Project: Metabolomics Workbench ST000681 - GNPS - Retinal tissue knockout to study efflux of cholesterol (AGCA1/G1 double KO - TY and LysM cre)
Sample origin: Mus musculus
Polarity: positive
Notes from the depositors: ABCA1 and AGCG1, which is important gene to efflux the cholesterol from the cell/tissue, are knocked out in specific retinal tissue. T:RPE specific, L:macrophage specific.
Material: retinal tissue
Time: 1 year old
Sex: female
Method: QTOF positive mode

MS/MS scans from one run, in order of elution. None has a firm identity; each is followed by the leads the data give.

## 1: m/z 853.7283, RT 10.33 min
853.726/1.000[C53H98NaO6+ (precursor)] 575.504/0.193 848.776/0.189 551.505/0.077[C35H67O4+] 549.489/0.069 577.521/0.066[C37H69O4+] 597.482/0.013[C37H66NaO4+] 603.535/0.011 851.006/0.007 827.720/0.006
-> Ion formula probably C53H98NaO6+. Class: Glycerolipids. Confidence 0.69.

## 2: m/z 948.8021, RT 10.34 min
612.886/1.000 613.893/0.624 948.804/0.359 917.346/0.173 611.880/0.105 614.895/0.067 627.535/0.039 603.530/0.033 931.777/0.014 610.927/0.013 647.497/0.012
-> Ion formula probably C61H106NO6+. This scan alone may not settle the call. Much of the strong signal is not assigned to this ion.

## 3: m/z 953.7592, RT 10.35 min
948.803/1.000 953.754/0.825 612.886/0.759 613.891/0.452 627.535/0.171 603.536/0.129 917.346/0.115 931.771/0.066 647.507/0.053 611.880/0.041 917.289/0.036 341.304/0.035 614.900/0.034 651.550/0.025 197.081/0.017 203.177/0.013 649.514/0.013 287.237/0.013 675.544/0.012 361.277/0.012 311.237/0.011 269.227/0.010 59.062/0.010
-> Ion formula C61H102NaO6+; adduct and structure open. Another ion of the same compound would help confirm this. Much of the strong signal is not assigned to this ion.
